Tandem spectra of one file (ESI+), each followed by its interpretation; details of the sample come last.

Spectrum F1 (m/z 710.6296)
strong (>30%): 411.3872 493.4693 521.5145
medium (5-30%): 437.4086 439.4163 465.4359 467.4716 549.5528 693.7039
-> Composition C43H84NO6+; not identified further. This scan alone may not settle the call. RT = 25.3 min

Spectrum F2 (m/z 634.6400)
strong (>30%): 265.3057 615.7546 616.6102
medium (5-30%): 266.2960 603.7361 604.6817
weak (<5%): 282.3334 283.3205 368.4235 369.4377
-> Ion formula probably C42H82NO2+. What was isolated is the M+2 isotope of that ion. RT = 25.3 min

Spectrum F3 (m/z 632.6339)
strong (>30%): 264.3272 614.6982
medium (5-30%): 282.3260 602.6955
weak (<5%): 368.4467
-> Ion formula probably C42H82NO2+. This scan alone may not settle the call. Much of the strong signal is not assigned to this ion. RT = 25.4 min

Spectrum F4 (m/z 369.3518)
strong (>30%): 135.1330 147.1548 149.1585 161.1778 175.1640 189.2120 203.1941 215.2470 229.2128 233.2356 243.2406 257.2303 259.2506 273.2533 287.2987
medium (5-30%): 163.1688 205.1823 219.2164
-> Ion formula probably C27H45+. This scan alone may not settle the call. Much of the strong signal is not assigned to this ion. RT = 25.4 min

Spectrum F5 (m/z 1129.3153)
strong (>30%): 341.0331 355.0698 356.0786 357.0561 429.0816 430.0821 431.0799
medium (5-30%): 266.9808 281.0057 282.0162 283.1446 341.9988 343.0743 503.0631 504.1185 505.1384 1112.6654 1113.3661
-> Reads as siloxane background ion. This scan alone may not settle the call. Confidence 0.93. RT = 25.5 min

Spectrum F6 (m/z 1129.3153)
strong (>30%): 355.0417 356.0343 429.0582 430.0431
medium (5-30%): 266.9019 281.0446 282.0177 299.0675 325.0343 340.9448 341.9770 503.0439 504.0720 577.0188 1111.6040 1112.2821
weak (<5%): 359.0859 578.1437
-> Reads as siloxane background ion. This scan alone may not settle the call. Confidence 0.93. RT = 25.5 min

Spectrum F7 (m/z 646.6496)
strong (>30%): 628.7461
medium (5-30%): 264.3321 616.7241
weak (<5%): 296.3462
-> Reads as inorganic or metal-containing ion. Confidence 0.80. RT = 25.6 min

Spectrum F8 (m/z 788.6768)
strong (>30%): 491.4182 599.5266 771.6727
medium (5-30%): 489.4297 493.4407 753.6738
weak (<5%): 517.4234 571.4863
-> Ion formula probably C49H90NO6+. Confidence 0.70. RT = 25.6 min.
Peak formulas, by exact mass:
  489.4297 = C32H57O3+
  599.5266 = C36H71O6+ loss of C13H19N
  771.6727 = C49H89NO5+•

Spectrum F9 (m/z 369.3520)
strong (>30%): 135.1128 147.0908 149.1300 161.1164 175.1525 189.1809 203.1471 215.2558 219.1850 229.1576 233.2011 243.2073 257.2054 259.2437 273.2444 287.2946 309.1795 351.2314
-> Composition C27H45+; not identified further. This scan alone may not settle the call. RT = 25.6 min

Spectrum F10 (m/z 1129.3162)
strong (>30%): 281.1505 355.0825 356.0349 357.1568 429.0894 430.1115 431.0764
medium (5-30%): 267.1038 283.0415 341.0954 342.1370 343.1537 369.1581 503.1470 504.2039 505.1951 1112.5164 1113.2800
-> Reads as siloxane background ion. This scan alone may not settle the call. Confidence 0.93. RT = 25.7 min

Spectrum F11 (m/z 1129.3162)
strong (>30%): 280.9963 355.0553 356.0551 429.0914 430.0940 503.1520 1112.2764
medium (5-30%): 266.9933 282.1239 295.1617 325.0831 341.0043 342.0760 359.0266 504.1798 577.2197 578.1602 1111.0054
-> Reads as siloxane background ion. This scan alone may not settle the call. Confidence 0.93. RT = 25.7 min

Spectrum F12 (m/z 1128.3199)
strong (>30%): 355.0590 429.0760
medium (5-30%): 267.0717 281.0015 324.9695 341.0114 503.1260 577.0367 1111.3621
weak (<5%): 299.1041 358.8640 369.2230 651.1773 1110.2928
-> Reads as siloxane background ion. This scan alone may not settle the call. Confidence 0.92. RT = 25.7 min

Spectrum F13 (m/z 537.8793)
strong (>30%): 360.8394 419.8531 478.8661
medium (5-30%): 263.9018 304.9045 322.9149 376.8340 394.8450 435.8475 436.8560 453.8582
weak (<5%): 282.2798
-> Reads as inorganic or metal-containing ion. Confidence 0.80. RT = 25.7 min

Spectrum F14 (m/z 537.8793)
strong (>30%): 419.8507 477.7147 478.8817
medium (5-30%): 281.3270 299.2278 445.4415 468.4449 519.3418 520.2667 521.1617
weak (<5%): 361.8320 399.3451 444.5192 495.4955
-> Reads as inorganic or metal-containing ion. This scan alone may not settle the call. Confidence 0.78. RT = 25.7 min

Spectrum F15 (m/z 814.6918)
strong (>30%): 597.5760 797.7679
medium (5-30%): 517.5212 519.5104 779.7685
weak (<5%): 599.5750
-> Composition C51H92NO6+; not identified further. This scan alone may not settle the call. Much of the strong signal is not assigned to this ion. RT = 25.7 min

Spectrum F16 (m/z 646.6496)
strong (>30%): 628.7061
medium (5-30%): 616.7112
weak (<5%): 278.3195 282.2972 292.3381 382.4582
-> Composition C43H84NO2+; not identified further. This scan alone may not settle the call. Much of the strong signal is not assigned to this ion. RT = 25.7 min

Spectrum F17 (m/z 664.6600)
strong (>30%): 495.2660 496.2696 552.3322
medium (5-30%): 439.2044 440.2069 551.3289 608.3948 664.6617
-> Ion formula probably C43H86NO3+. Much of the strong signal is not assigned to this ion. RT = 25.7 min

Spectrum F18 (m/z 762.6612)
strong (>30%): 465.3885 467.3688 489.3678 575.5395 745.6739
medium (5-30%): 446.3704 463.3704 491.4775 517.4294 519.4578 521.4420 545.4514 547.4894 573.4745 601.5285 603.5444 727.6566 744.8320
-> Ion formula probably C47H88NO6+. RT = 25.8 min

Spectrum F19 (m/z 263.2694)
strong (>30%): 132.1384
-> Ion formula probably C14H35N2O2+. Confidence 0.74. RT = 25.8 min.
Peak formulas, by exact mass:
  132.1384 = C7H18NO+ loss of C7H17NO

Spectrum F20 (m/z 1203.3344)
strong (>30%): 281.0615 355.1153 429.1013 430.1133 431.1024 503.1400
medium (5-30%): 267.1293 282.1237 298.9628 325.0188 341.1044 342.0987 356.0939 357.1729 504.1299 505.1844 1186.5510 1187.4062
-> Reads as siloxane background ion. This scan alone may not settle the call. Confidence 0.93. RT = 25.9 min

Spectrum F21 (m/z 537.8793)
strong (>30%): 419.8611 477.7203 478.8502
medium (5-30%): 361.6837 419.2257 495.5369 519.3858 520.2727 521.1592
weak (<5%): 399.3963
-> Reads as inorganic or metal-containing ion. Confidence 0.80. RT = 25.9 min

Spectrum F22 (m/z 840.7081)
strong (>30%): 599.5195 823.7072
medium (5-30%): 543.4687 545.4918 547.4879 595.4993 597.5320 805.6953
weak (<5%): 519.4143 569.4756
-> Ion formula probably C53H94NO6+. Confidence 0.85. RT = 25.9 min.
Peak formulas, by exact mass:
  545.4918 = C36H65O3+
  547.4879 = C39H63O+
  823.7072 = C53H93NO5+•

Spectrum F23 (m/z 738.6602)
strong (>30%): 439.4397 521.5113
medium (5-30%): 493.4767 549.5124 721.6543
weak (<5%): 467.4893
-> Composition C45H88NO6+; not identified further. This scan alone may not settle the call. RT = 26.0 min

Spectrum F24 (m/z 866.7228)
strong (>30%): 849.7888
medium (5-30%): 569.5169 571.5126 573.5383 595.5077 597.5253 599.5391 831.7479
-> Ion formula probably C55H96NO6+. Much of the strong signal is not assigned to this ion. RT = 26.0 min

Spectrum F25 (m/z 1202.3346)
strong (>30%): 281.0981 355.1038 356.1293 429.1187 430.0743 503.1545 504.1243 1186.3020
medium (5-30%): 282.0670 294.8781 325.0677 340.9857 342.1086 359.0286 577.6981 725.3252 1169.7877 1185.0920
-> Reads as siloxane background ion. This scan alone may not settle the call. Confidence 0.93. RT = 26.0 min

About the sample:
Mass spectrometer: LTQ Velos ETD
Method: LC-MS/MS lipidomics, positive mode
Run type: pooled QC
Data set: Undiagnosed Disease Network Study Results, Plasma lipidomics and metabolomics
